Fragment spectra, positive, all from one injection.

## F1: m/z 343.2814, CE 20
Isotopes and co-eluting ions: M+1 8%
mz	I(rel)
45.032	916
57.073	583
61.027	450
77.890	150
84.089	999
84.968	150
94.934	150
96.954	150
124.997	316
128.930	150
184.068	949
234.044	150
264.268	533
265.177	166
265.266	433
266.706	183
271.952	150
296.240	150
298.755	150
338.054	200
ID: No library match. Formula: undetermined. Low-mass fragments fit 61.027 C2H5O2+, 45.032 C2H5O+. It comes off at 16.5 min.

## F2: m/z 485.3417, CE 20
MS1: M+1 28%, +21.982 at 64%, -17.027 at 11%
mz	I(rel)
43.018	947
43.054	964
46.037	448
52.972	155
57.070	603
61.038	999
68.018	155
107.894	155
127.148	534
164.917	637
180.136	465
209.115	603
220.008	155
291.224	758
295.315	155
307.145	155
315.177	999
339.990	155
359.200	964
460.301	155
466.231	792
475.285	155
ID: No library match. Formula: undetermined. Low-mass fragments fit 127.148 C9H19+, 57.070 C4H9+, 43.054 C3H7+, 43.018 C2H3O+. It comes off at 16.5 min.

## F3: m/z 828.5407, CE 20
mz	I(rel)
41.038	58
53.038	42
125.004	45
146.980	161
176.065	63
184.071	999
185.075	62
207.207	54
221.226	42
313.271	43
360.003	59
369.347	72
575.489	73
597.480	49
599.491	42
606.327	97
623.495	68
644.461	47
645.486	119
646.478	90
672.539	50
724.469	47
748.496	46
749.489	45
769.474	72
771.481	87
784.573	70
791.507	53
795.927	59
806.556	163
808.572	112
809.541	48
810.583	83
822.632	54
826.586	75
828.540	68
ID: Tentative composition C46H80NNaO8P+. Another ion of the same compound would help confirm this. Estimated probability 0.85. The spectrum may be mixed. It comes off at 16.9 min.
Fragment ions: m/z 41.038 C3H5+; m/z 53.038 C4H5+; m/z 146.980 C2H5NaO4P+; m/z 176.065 C8H11NNaO2+; m/z 221.226 C16H29+; m/z 313.271 C19H37O3+; m/z 769.474 C43H71NaO8P+ loss of C3H9N; m/z 771.481 C43H73NaO8P+ loss of C3H7N; m/z 828.540 C46H80NNaO8P+ (precursor)

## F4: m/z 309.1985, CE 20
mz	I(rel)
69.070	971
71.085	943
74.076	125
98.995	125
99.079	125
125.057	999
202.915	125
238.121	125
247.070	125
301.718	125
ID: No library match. Candidate ion formulas, none certain: C13H29N2O6+, score 0.19. Low-mass fragments fit 71.085 C5H11+, 69.070 C5H9+. It comes off at 16.9 min.

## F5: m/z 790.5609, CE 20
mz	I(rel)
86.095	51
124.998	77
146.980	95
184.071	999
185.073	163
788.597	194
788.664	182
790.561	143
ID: Likely formula C42H80NO10P ([M+H]+, ion C42H81NO10P+). This scan alone may not settle the call. Estimated probability 0.87. The spectrum may be mixed. It comes off at 16.9 min.
Fragment ions: m/z 86.095 C5H12N+; m/z 124.998 C2H6O4P+; m/z 184.071 C5H15NO4P+; m/z 790.561 C42H81NO10P+ (precursor)

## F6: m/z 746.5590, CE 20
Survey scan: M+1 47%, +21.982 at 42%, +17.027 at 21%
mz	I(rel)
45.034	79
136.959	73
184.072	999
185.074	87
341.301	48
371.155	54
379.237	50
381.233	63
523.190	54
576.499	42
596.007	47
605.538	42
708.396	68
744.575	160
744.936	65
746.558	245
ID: Tentative composition C41H81NO8P+. Estimated probability 0.75. It comes off at 17.2 min.
Fragment ions: m/z 45.034 C2H5O+; m/z 184.072 C5H15NO4P+; m/z 341.301 C21H41O3+; m/z 576.499 C36H66NO4+; m/z 746.558 C41H81NO8P+ (precursor)

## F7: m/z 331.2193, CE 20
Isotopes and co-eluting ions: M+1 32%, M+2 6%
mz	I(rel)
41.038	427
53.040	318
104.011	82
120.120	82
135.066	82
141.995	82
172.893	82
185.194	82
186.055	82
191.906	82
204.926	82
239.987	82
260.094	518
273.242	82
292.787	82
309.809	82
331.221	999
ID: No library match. Formula: undetermined. Low-mass fragments fit 53.040 C4H5+, 41.038 C3H5+. It comes off at 17.3 min.

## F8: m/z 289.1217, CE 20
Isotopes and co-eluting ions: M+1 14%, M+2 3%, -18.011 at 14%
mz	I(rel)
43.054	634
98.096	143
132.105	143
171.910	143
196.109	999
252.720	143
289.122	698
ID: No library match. Formula: undetermined. Low-mass fragments fit 98.096 C6H12N+, 43.054 C3H7+. It comes off at 17.4 min.

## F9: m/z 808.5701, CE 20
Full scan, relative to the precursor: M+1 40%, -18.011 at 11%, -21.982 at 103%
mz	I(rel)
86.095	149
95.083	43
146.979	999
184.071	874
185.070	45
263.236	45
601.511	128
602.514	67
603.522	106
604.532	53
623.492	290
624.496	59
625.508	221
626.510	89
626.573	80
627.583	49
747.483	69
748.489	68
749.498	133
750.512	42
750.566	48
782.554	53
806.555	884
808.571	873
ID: Tentative composition C44H84NNaO8P+. Another ion of the same compound would help confirm this. Estimated probability 0.67. It comes off at 17.4 min.
Fragment ions: m/z 86.095 C5H12N+; m/z 749.498 C41H75NaO8P+ loss of C3H9N; m/z 750.566 C42H82NNaO6P+ loss of C2H2O2; m/z 782.554 C42H82NNaO8P+ loss of C2H2; m/z 808.571 C44H84NNaO8P+ (precursor)

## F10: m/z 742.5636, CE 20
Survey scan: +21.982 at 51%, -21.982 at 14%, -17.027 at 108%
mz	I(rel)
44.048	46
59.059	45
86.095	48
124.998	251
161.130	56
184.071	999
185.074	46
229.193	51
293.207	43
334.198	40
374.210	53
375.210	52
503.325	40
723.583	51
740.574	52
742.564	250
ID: Likely the lipid PC O-34:3 (C42H80NO7P, [M+H]+). Estimated probability 0.75. It comes off at 17.6 min.
Fragment ions: m/z 44.048 C2H6N+; m/z 86.095 C5H12N+; m/z 124.998 C2H6O4P+; m/z 161.130 C12H17+; m/z 184.071 C5H15NO4P+; m/z 229.193 C17H25+; m/z 293.207 C18H29O3+; m/z 334.198 C19H28NO4+; m/z 742.564 C42H81NO7P+ (precursor)

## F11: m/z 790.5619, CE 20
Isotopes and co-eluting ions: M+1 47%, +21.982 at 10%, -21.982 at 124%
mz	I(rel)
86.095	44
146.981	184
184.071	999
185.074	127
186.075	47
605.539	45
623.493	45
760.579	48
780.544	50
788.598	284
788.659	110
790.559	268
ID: Likely formula C42H80NO10P ([M+H]+, ion C42H81NO10P+). This scan alone may not settle the call. Estimated probability 0.79. It comes off at 17.6 min.
Fragment ions: m/z 86.095 C5H12N+; m/z 184.071 C5H15NO4P+; m/z 790.559 C42H81NO10P+ (precursor)

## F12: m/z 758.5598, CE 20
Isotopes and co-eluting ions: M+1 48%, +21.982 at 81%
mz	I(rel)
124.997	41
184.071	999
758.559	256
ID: Likely the lipid PC 34:2 (C42H80NO8P, [M+H]+). This scan alone may not settle the call. Estimated probability 0.81. It comes off at 17.6 min.
Fragment ions: m/z 124.997 C2H6O4P+; m/z 184.071 C5H15NO4P+; m/z 758.559 C42H81NO8P+ (precursor)

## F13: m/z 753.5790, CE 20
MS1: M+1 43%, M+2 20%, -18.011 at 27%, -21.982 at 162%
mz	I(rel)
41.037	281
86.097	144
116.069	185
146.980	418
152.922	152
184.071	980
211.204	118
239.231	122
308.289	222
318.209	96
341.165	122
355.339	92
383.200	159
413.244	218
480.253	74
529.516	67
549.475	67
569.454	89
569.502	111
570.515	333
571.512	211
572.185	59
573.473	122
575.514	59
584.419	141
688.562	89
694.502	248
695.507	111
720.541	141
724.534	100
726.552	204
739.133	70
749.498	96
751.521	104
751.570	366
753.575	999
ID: Tentative composition C41H83N2NaO6P+. Another ion of the same compound would help confirm this. Estimated probability 0.80. It comes off at 17.6 min.
Fragment ions: m/z 41.037 C3H5+; m/z 86.097 C5H12N+; m/z 116.069 C5H10NO2+; m/z 211.204 C14H27O+; m/z 308.289 C18H39NNaO+

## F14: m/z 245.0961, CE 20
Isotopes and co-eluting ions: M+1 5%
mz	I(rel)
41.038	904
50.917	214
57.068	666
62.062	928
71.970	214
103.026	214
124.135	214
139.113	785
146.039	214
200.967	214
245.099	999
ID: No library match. Formula: undetermined. Low-mass fragments fit 139.113 C9H15O+, 57.068 C4H9+, 41.038 C3H5+. It comes off at 17.7 min.

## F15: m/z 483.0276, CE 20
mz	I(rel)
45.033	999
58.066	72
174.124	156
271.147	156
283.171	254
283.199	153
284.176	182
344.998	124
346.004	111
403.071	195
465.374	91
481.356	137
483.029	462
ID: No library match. Formula: undetermined. Low-mass fragments fit 58.066 C3H8N+, 45.033 C2H5O+. The spectrum may be mixed. It comes off at 17.7 min.

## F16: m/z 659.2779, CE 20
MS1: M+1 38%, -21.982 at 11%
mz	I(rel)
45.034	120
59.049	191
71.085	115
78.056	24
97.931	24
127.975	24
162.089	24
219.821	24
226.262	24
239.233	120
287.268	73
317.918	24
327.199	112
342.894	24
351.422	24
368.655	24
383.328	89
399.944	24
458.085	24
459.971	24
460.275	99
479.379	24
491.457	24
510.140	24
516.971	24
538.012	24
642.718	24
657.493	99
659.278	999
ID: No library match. Formula: undetermined. Low-mass fragments fit 78.056 C2H8NO2+, 71.085 C5H11+, 59.049 C3H7O+, 45.034 C2H5O+. It comes off at 17.7 min.

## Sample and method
Species: Homo sapiens
Mass spectrometer: Bruker TIMS tof MS
Sample metadata: extract: FASP filtrate; material: urine; sample source: Urine; factor: Metabolite peak Area; chromatography: Reversed phase; Bruker Intensity Solo 1.8 C18-2 (2.1 × 100 mm 1.8 μm 90 Å)
Project: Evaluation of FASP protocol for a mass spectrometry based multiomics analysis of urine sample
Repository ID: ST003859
